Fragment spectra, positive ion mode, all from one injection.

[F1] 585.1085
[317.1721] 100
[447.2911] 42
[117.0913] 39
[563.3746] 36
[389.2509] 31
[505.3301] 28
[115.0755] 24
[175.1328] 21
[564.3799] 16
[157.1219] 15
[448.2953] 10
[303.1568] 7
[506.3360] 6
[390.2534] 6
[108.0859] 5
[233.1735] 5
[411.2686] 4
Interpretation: Low-mass fragments fit 117.0913 C6H13O2+, 115.0755 C6H11O2+. RT 8.1 min.

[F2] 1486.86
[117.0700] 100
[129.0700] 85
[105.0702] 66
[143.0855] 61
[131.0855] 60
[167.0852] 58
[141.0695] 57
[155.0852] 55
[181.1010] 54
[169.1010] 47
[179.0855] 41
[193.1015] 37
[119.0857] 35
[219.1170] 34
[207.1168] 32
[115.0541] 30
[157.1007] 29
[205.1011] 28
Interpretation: Low-mass fragments fit 169.1010 C13H13+, 155.0852 C12H11+, 143.0855 C11H11+, 141.0695 C11H9+, 131.0855 C10H11+, 129.0700 C10H9+, 117.0700 C9H9+, 105.0702 C8H9+. RT 7.6 min.

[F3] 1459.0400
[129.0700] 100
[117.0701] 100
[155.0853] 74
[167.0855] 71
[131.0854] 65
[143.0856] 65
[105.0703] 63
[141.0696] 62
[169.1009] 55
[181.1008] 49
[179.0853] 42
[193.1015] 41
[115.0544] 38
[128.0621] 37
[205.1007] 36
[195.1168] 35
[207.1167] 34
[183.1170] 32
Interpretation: Low-mass fragments fit 169.1009 C13H13+, 155.0853 C12H11+, 143.0856 C11H11+, 141.0696 C11H9+, 131.0854 C10H11+, 129.0700 C10H9+, 117.0701 C9H9+, 105.0703 C8H9+. RT 7.8 min.

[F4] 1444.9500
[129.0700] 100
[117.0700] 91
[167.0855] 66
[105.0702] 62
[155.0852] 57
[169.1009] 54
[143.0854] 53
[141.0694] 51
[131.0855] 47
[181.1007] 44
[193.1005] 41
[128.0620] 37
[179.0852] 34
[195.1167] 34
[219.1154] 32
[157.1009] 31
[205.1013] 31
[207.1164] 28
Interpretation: Low-mass fragments fit 169.1009 C13H13+, 155.0852 C12H11+, 143.0854 C11H11+, 141.0694 C11H9+, 131.0855 C10H11+, 129.0700 C10H9+, 117.0700 C9H9+, 105.0702 C8H9+. RT 7.8 min.

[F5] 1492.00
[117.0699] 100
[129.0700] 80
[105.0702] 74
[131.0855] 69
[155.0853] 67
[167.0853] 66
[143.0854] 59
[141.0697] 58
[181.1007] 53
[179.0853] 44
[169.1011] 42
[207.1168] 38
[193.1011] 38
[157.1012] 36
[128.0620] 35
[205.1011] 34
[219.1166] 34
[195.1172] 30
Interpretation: Low-mass fragments fit 169.1011 C13H13+, 155.0853 C12H11+, 143.0854 C11H11+, 141.0697 C11H9+, 131.0855 C10H11+, 129.0700 C10H9+, 117.0699 C9H9+, 105.0702 C8H9+. RT 7.7 min.

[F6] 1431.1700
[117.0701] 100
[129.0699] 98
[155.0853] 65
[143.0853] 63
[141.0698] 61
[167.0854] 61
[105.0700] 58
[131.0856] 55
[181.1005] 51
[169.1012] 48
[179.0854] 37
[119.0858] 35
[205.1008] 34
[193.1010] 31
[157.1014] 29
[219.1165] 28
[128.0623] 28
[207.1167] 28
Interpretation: Low-mass fragments fit 169.1012 C13H13+, 155.0853 C12H11+, 143.0853 C11H11+, 141.0698 C11H9+, 131.0856 C10H11+, 129.0699 C10H9+, 117.0701 C9H9+, 105.0700 C8H9+. RT 7.7 min.

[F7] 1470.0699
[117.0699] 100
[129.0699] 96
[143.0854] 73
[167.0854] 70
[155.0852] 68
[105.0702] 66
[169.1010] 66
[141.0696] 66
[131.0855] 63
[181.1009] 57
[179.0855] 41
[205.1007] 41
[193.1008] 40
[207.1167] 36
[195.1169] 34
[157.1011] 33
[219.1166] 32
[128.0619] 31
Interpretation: Low-mass fragments fit 169.1010 C13H13+, 155.0852 C12H11+, 143.0854 C11H11+, 141.0696 C11H9+, 131.0855 C10H11+, 129.0699 C10H9+, 117.0699 C9H9+, 105.0702 C8H9+. RT 7.7 min.

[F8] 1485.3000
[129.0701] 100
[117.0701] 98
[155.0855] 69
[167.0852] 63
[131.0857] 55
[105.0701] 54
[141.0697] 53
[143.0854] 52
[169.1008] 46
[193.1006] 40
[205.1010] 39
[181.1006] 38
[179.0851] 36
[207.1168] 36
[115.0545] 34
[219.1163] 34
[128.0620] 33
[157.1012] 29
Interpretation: Low-mass fragments fit 169.1008 C13H13+, 155.0855 C12H11+, 143.0854 C11H11+, 141.0697 C11H9+, 131.0857 C10H11+, 129.0701 C10H9+, 117.0701 C9H9+, 105.0701 C8H9+. RT 7.9 min.

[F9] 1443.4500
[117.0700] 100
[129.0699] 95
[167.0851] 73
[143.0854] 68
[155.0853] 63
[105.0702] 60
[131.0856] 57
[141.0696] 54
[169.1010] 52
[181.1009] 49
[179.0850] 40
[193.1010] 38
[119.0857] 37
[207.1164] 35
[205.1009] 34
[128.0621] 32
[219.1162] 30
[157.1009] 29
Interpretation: Low-mass fragments fit 169.1010 C13H13+, 155.0853 C12H11+, 143.0854 C11H11+, 141.0696 C11H9+, 131.0856 C10H11+, 129.0699 C10H9+, 117.0700 C9H9+, 105.0702 C8H9+. RT 7.8 min.

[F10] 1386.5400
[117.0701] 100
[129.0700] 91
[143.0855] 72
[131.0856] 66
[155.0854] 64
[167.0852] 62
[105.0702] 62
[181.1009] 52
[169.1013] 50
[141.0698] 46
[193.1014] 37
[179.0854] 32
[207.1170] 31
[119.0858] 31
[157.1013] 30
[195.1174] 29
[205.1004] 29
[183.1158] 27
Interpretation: Low-mass fragments fit 169.1013 C13H13+, 155.0854 C12H11+, 143.0855 C11H11+, 141.0698 C11H9+, 131.0856 C10H11+, 129.0700 C10H9+, 117.0701 C9H9+, 105.0702 C8H9+. RT 7.8 min.

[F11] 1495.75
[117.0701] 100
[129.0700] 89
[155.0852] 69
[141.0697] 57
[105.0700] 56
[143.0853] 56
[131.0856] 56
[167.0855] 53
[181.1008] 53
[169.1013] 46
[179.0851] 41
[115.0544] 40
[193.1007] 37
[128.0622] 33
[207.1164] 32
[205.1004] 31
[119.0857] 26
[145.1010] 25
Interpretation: Low-mass fragments fit 169.1013 C13H13+, 155.0852 C12H11+, 143.0853 C11H11+, 141.0697 C11H9+, 131.0856 C10H11+, 129.0700 C10H9+, 117.0701 C9H9+, 105.0700 C8H9+. RT 7.8 min.

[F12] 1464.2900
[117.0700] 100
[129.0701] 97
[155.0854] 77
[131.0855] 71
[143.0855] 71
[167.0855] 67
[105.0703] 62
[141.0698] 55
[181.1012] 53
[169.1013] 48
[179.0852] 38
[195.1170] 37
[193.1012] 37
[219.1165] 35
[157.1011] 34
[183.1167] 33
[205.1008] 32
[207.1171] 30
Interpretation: Low-mass fragments fit 169.1013 C13H13+, 155.0854 C12H11+, 143.0855 C11H11+, 141.0698 C11H9+, 131.0855 C10H11+, 129.0701 C10H9+, 117.0700 C9H9+, 105.0703 C8H9+. RT 7.6 min.

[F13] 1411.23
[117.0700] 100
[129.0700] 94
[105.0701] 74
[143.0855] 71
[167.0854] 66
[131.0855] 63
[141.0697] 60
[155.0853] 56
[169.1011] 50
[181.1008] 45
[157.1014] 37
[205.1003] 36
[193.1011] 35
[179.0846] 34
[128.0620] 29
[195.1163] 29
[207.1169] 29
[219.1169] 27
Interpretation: Low-mass fragments fit 169.1011 C13H13+, 155.0853 C12H11+, 143.0855 C11H11+, 141.0697 C11H9+, 131.0855 C10H11+, 129.0700 C10H9+, 117.0700 C9H9+, 105.0701 C8H9+. RT 7.8 min.

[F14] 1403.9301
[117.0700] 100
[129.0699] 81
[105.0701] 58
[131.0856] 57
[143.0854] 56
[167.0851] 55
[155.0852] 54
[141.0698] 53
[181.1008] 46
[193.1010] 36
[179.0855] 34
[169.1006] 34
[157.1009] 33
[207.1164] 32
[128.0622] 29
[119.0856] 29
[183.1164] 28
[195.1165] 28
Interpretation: Low-mass fragments fit 169.1006 C13H13+, 155.0852 C12H11+, 143.0854 C11H11+, 141.0698 C11H9+, 131.0856 C10H11+, 129.0699 C10H9+, 117.0700 C9H9+, 105.0701 C8H9+. RT 7.7 min.

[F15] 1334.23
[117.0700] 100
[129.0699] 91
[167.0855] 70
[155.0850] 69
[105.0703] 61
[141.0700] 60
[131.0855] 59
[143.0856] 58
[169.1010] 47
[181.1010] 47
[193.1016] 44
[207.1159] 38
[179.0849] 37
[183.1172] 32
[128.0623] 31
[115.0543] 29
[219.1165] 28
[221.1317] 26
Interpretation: Low-mass fragments fit 169.1010 C13H13+, 155.0850 C12H11+, 143.0856 C11H11+, 141.0700 C11H9+, 131.0855 C10H11+, 129.0699 C10H9+, 117.0700 C9H9+, 105.0703 C8H9+. RT 7.7 min.

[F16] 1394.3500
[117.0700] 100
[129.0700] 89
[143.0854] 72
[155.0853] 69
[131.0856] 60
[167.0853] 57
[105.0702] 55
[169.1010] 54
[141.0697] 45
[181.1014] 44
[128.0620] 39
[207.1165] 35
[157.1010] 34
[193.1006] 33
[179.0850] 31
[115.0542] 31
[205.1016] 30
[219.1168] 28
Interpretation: Low-mass fragments fit 169.1010 C13H13+, 155.0853 C12H11+, 143.0854 C11H11+, 141.0697 C11H9+, 131.0856 C10H11+, 129.0700 C10H9+, 117.0700 C9H9+, 105.0702 C8H9+. RT 7.7 min.

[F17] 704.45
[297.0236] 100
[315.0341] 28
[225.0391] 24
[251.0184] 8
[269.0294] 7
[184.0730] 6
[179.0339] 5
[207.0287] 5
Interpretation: No confident match or formula. RT 7.7 min.

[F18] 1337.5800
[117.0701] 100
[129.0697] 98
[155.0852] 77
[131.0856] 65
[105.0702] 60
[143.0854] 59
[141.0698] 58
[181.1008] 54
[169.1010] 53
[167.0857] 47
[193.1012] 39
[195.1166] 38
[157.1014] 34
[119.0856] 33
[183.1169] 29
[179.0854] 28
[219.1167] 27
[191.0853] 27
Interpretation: Low-mass fragments fit 169.1010 C13H13+, 155.0852 C12H11+, 143.0854 C11H11+, 141.0698 C11H9+, 131.0856 C10H11+, 129.0697 C10H9+, 117.0701 C9H9+, 105.0702 C8H9+. RT 7.6 min.

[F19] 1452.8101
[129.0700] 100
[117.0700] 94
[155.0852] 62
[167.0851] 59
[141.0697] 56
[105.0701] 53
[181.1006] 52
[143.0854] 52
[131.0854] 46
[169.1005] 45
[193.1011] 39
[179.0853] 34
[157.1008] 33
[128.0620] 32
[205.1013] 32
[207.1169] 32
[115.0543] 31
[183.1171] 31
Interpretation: Low-mass fragments fit 169.1005 C13H13+, 155.0852 C12H11+, 143.0854 C11H11+, 141.0697 C11H9+, 131.0854 C10H11+, 129.0700 C10H9+, 117.0700 C9H9+, 105.0701 C8H9+. RT 7.8 min.

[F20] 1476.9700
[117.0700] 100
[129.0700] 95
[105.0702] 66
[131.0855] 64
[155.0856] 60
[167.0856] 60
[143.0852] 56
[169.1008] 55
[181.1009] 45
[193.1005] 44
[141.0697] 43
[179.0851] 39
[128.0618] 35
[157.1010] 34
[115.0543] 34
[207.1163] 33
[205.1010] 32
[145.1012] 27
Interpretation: Low-mass fragments fit 169.1008 C13H13+, 155.0856 C12H11+, 143.0852 C11H11+, 141.0697 C11H9+, 131.0855 C10H11+, 129.0700 C10H9+, 117.0700 C9H9+, 105.0702 C8H9+. RT 7.9 min.

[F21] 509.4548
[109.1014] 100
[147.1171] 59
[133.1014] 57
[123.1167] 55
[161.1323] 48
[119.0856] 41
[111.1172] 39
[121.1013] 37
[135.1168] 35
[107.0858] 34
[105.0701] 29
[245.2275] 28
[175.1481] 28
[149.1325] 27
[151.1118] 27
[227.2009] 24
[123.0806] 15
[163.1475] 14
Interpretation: Low-mass fragments fit 161.1323 C12H17+, 147.1171 C11H15+, 135.1168 C10H15+, 133.1014 C10H13+, 123.1167 C9H15+, 119.0856 C9H11+, 111.1172 C8H15+, 109.1014 C8H13+. RT 8.2 min.

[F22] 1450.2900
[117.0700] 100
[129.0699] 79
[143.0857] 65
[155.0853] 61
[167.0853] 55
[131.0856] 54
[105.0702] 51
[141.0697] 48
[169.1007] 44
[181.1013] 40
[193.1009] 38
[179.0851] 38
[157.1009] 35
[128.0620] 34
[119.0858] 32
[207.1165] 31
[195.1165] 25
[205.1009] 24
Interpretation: Low-mass fragments fit 169.1007 C13H13+, 155.0853 C12H11+, 143.0857 C11H11+, 141.0697 C11H9+, 131.0856 C10H11+, 129.0699 C10H9+, 117.0700 C9H9+, 105.0702 C8H9+. RT 7.9 min.

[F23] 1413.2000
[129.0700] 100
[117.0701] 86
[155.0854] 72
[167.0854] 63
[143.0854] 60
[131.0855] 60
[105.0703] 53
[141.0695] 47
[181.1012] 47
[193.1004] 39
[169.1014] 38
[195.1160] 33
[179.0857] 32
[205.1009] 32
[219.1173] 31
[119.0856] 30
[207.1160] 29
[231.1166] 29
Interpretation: Low-mass fragments fit 169.1014 C13H13+, 155.0854 C12H11+, 143.0854 C11H11+, 141.0695 C11H9+, 131.0855 C10H11+, 129.0700 C10H9+, 117.0701 C9H9+, 105.0703 C8H9+. RT 7.9 min.

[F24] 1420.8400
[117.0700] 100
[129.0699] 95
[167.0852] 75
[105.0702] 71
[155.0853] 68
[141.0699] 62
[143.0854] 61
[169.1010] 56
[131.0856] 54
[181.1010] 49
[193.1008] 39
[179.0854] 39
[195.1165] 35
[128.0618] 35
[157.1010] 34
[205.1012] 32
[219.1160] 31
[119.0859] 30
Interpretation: Low-mass fragments fit 169.1010 C13H13+, 155.0853 C12H11+, 143.0854 C11H11+, 141.0699 C11H9+, 131.0856 C10H11+, 129.0699 C10H9+, 117.0700 C9H9+, 105.0702 C8H9+. RT 7.8 min.

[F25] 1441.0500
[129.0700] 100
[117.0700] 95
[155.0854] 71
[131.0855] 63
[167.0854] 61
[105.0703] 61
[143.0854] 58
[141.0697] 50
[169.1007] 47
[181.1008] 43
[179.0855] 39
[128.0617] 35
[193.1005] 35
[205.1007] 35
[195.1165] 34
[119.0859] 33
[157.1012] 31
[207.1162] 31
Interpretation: Low-mass fragments fit 169.1007 C13H13+, 155.0854 C12H11+, 143.0854 C11H11+, 141.0697 C11H9+, 131.0855 C10H11+, 129.0700 C10H9+, 117.0700 C9H9+, 105.0703 C8H9+. RT 7.7 min.

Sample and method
Listed for the study as a whole: Homo sapiens, Felis catus
Mass spectrometer: qExactive
Preparation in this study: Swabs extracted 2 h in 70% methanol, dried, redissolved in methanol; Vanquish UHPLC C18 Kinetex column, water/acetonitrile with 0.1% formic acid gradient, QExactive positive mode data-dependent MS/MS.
Extract: 70% methanol swab extract
Method: C18 reversed phase, positive mode, QExactive, data-dependent MS/MS
Dataset: Fermentation Festival Samples GNPS
Keywords: Fermentation
Repository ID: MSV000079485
